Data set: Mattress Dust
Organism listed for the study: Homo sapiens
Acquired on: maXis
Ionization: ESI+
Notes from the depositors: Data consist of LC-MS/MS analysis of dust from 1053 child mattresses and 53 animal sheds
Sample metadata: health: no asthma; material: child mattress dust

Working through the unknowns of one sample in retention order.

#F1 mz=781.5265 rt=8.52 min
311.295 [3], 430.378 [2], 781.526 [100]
Tentatively CCCCCCCCCCCCOCCOCCOCCOCCOCCOCCOCCOCCOCCOCCOCCOCCOCCO or a related isomer (C38H78O14, [M+Na]+). Class: Organooxygen compounds. Another ion of the same compound would help confirm this. (p = 0.51).
Peak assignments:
311.295 C20H39O2+
781.526 C38H78NaO14+ (precursor)

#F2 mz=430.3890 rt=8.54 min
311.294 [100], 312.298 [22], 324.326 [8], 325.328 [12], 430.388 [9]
Tentatively bis(2-hydroxyethyl)-methyl-(2-octadecanoyloxyethyl)azanium, CCCCCCCCCCCCCCCCCC(=O)OCC[N+](C)(CCO)CCO or a related isomer (C25H52NO4, [M]+). (p = 0.61).
Peak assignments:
311.294 C20H39O2+
324.326 C21H42NO+
430.388 C25H52NO4+ (precursor)
Ranked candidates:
bis(2-hydroxyethyl)-methyl-(2-octadecanoyloxyethyl)azanium, CCCCCCCCCCCCCCCCCC(=O)OCC[N+](C)(CCO)CCO as [M]+, p=61%
2-(2-prop-2-enoxyethoxy)ethyl octadecanoate, C=CCOCCOCCOC(=O)CCCCCCCCCCCCCCCCC as [M+NH4]+, p=4%
2-[2-[2-(methylamino)ethoxy]ethoxy]ethyl octadecanoate, CCCCCCCCCCCCCCCCCC(=O)OCCOCCOCCNC as [M+H]+, p=3%
other, p=32%

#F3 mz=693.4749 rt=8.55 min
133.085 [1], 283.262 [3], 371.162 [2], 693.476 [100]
Tentatively CCCCCCCCCCCCOCCOCCOCCOCCOCCOCCOCCOCCOCCOCCOCCO or a related isomer (C34H70O12, [M+Na]+). Class: Organooxygen compounds. Another ion of the same compound would help confirm this. (p = 0.60).
Peak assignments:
133.085 C6H13O3+
283.262 C18H35O2+
693.476 C34H70NaO12+ (precursor)

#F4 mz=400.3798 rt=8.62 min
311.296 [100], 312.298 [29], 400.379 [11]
Tentatively 2-hydroxyethyl-dimethyl-(2-octadecanoyloxyethyl)azanium, CCCCCCCCCCCCCCCCCC(=O)OCC[N+](C)(C)CCO or a related isomer (C24H50NO3, [M]+). (p = 0.59).
Peak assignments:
311.296 C20H39O2+
400.379 C24H50NO3+ (precursor)
Ranked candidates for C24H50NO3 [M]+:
2-hydroxyethyl-dimethyl-(2-octadecanoyloxyethyl)azanium, CCCCCCCCCCCCCCCCCC(=O)OCC[N+](C)(C)CCO, p=59%
other, p=41%

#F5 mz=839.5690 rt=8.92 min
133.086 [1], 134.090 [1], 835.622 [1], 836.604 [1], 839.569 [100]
Tentative composition C41H84NaO15+. This scan alone may not settle the call.

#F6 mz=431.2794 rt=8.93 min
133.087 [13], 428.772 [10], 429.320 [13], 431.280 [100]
The ion is C26H39O5+. This scan alone may not settle the call.

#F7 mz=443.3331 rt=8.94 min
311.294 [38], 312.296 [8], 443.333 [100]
Ion C23H48NaO6+, likely [M+Na]+ of C23H48O6; structure open. Class: Organooxygen compounds. Another ion of the same compound would help confirm this. (p = 0.85).
Peak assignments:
311.294 C20H39O2+
443.333 C23H48NaO6+ (precursor)

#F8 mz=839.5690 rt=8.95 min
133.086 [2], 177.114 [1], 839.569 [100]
Ion C41H84NaO15+, likely [M+Na]+ of C41H84O15; structure open. (p = 0.71).
Peak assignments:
133.086 C6H13O3+
839.569 C41H84NaO15+ (precursor)
Ranked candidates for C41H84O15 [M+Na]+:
CCCCCCCCCCCCCOCCOCCOCCOCCOCCOCCOCCOCCOCCOCCOCCOCCOCCOCCO, p=47%
CC(C)CCCCCCCCCCOCCOCCOCCOCCOCCOCCOCCOCCOCCOCCOCCOCCOCCOCCO, p=5%
other, p=48%

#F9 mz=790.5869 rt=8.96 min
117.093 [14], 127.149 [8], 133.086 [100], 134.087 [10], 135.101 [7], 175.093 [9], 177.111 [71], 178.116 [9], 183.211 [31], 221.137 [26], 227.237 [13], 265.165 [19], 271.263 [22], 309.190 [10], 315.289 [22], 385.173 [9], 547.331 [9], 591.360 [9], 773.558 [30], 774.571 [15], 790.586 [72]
Tentative composition C39H84NO14+. (p = 0.67).
Peak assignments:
127.149 C9H19+
133.086 C6H13O3+
135.101 C6H15O3+
183.211 C13H27+
221.137 C10H21O5+
227.237 C15H31O+
265.165 C12H25O6+
271.263 C17H35O2+
309.190 C14H29O7+
315.289 C19H39O3+
547.331 C24H51O13+
591.360 C26H55O14+
773.558 C39H81O14+
790.586 C39H84NO14+ (precursor)
Ranked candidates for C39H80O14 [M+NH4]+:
CCCCCCCCCCCCCOCCOCCOCCOCCOCCOCCOCCOCCOCCOCCOCCOCCOCCO, p=22%
CC(C)CCCCCCCCCCOCCOCCOCCOCCOCCOCCOCCOCCOCCOCCOCCOCCOCCO, p=4%
other, p=74%

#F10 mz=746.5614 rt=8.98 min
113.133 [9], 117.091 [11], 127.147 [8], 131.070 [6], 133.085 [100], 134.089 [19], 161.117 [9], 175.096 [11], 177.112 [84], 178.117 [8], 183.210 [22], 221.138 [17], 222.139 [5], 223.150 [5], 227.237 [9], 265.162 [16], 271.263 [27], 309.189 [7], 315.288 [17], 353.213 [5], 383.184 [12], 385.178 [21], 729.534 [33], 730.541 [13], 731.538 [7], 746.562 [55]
Tentative composition C37H80NO13+. (p = 0.53).
Peak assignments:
113.133 C8H17+
117.091 C6H13O2+
127.147 C9H19+
131.070 C6H11O3+
133.085 C6H13O3+
161.117 C8H17O3+
175.096 C8H15O4+
183.210 C13H27+
221.138 C10H21O5+
223.150 C17H19+
227.237 C15H31O+
265.162 C12H25O6+
271.263 C17H35O2+
309.189 C14H29O7+
315.288 C19H39O3+
729.534 C37H77O13+
746.562 C37H80NO13+ (precursor)
Ranked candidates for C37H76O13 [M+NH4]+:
CCCCCCCCCCCCCOCCOCCOCCOCCOCCOCCOCCOCCOCCOCCOCCOCCO, p=28%
CC(C)CCCCCCCCCCOCCOCCOCCOCCOCCOCCOCCOCCOCCOCCOCCOCCO, p=4%
CCCCCCC(CCCCC)COCCOCCOCCOCCOCCOCCOCCOCCOCCOCCOCCOCCO, p=3%
other, p=65%

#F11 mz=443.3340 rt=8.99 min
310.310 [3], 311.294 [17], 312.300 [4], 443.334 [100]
Ion C23H48NaO6+, likely [M+Na]+ of C23H48O6; structure open. Class: Organooxygen compounds. Another ion of the same compound would help confirm this. (p = 0.90).
Peak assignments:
311.294 C20H39O2+
443.334 C23H48NaO6+ (precursor)

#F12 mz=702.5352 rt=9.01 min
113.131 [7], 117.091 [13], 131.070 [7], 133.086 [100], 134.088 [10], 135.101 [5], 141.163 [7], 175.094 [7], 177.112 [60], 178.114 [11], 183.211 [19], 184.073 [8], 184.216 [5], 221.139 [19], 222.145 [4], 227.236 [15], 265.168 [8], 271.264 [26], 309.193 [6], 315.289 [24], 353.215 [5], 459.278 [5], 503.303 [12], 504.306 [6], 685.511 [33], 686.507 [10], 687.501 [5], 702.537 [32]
Ion C35H76NO12+, likely [M+NH4]+ of C35H72O12; structure open. Class: Organooxygen compounds. (p = 0.80).
Peak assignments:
113.131 C8H17+
117.091 C6H13O2+
131.070 C6H11O3+
133.086 C6H13O3+
135.101 C6H15O3+
141.163 C10H21+
175.094 C8H15O4+
183.211 C13H27+
221.139 C10H21O5+
227.236 C15H31O+
271.264 C17H35O2+
309.193 C14H29O7+
315.289 C19H39O3+
459.278 C20H43O11+
503.303 C22H47O12+
504.306 C21H46NO12+
685.511 C35H73O12+
686.507 C34H72NO12+
702.537 C35H76NO12+ (precursor)
Ranked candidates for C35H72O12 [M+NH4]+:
CCCCCCCCCCCCCOCCOCCOCCOCCOCCOCCOCCOCCOCCOCCOCCO, p=32%
CC(C)CCCCCCCCCCOCCOCCOCCOCCOCCOCCOCCOCCOCCOCCOCCO, p=4%
other, p=64%

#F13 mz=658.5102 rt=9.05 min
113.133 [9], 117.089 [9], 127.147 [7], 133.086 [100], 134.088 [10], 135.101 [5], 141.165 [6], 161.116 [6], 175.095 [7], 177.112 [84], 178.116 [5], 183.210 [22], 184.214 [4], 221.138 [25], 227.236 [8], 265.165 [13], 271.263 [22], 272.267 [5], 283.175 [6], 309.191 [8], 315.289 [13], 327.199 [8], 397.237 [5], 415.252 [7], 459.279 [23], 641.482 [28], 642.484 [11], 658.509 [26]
Tentatively C13-Alcohol-10-ethoxylate, CCCCCCCCCCCCCOCCOCCOCCOCCOCCOCCOCCOCCOCCOCCO or a related isomer (C33H68O11, [M+NH4]+). Class: Organooxygen compounds. (p = 0.52).
Peak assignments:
113.133 C8H17+
117.089 C6H13O2+
127.147 C9H19+
133.086 C6H13O3+
135.101 C6H15O3+
141.165 C10H21+
161.116 C8H17O3+
175.095 C8H15O4+
183.210 C13H27+
221.138 C10H21O5+
227.236 C15H31O+
265.165 C12H25O6+
271.263 C17H35O2+
283.175 C12H27O7+
309.191 C14H29O7+
315.289 C19H39O3+
415.252 C18H39O10+
459.279 C20H43O11+
641.482 C33H69O11+
658.509 C33H72NO11+ (precursor)
Ranked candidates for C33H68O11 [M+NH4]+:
C13-Alcohol-10-ethoxylate, CCCCCCCCCCCCCOCCOCCOCCOCCOCCOCCOCCOCCOCCOCCO, p=41%
CC(C)CCCCCCCCCCOCCOCCOCCOCCOCCOCCOCCOCCOCCOCCO, p=4%
other, p=55%

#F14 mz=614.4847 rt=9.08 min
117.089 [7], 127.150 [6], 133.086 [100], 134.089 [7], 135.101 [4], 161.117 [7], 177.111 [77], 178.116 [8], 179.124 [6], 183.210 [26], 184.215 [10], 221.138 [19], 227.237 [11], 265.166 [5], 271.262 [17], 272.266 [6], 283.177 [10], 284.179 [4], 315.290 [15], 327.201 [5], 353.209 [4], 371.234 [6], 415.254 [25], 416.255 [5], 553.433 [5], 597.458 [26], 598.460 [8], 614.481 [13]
Tentatively CCCCCCCCCCCCCOCCOCCOCCOCCOCCOCCOCCOCCOCCO or a related isomer (C31H64O10, [M+NH4]+). Class: Organooxygen compounds. (p = 0.50).
Peak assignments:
117.089 C6H13O2+
127.150 C9H19+
133.086 C6H13O3+
135.101 C6H15O3+
161.117 C8H17O3+
183.210 C13H27+
221.138 C10H21O5+
227.237 C15H31O+
265.166 C12H25O6+
271.262 C17H35O2+
283.177 C12H27O7+
315.290 C19H39O3+
327.201 C14H31O8+
415.254 C18H39O10+
553.433 C29H61O9+
597.458 C31H65O10+
614.481 C31H68NO10+ (precursor)
Ranked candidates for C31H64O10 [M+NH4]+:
CCCCCCCCCCCCCOCCOCCOCCOCCOCCOCCOCCOCCOCCO, p=37%
CC(C)CCCCCCCCCCOCCOCCOCCOCCOCCOCCOCCOCCOCCO, p=6%
CCCCCCCCCCC(C)COCCOCCOCCOCCOCCOCCOCCOCCOCCO, p=4%
other, p=53%

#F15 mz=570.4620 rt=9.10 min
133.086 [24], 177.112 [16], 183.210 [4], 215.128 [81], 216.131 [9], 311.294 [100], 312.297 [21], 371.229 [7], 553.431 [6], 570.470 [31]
Ion C29H64NO9+, likely [M+NH4]+ of C29H60O9; structure open. This scan alone may not settle the call. (p = 0.91).
Peak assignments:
133.086 C6H13O3+
183.210 C13H27+
215.128 C11H19O4+
311.294 C20H39O2+
371.229 C16H35O9+
553.431 C29H61O9+
Ranked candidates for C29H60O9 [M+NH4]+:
CCCCCCCCCCCCCOCCOCCOCCOCCOCCOCCOCCOCCO, p=25%
CC(C)CCCCCCCCCCOCCOCCOCCOCCOCCOCCOCCOCCO, p=9%
other, p=66%

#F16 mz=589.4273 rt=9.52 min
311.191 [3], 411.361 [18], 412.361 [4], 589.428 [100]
Tentative composition C32H61O9+. This scan alone may not settle the call. (p = 0.76).
Peak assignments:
411.361 C29H47O+
589.428 C32H61O9+ (precursor)
Ranked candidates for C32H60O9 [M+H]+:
C=C(C)C(=O)OCCOCCOCCOCCOCCOCCOC(=O)CCCCCCCCCCCCCCC, p=16%
other, p=84%

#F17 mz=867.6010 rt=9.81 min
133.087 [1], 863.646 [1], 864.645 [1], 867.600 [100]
Tentative composition C43H88NaO15+. This scan alone may not settle the call.

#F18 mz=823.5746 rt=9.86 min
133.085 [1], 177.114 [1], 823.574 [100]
Tentative composition C41H84NaO14+. (p = 0.60).
Peak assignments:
133.085 C6H13O3+
823.574 C41H84NaO14+ (precursor)
Ranked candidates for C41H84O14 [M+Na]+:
CCCCCCCCCCCCCCCOCCOCCOCCOCCOCCOCCOCCOCCOCCOCCOCCOCCOCCO, p=42%
other, p=58%

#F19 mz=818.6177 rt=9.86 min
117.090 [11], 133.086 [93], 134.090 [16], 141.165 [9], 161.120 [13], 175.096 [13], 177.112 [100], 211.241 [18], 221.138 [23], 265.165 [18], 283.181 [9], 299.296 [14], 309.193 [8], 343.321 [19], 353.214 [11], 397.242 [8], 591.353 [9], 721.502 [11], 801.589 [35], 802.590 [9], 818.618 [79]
Tentatively CCCCCCCCCCCCCCCOCCOCCOCCOCCOCCOCCOCCOCCOCCOCCOCCOCCOCCO or a related isomer (C41H84O14, [M+NH4]+). (p = 0.51).
Peak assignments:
117.090 C6H13O2+
133.086 C6H13O3+
141.165 C10H21+
175.096 C8H15O4+
211.241 C15H31+
221.138 C10H21O5+
265.165 C12H25O6+
299.296 C19H39O2+
343.321 C21H43O3+
591.353 C26H55O14+
801.589 C41H85O14+
818.618 C41H88NO14+ (precursor)
Ranked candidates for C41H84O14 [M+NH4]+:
CCCCCCCCCCCCCCCOCCOCCOCCOCCOCCOCCOCCOCCOCCOCCOCCOCCOCCO, p=38%
other, p=62%
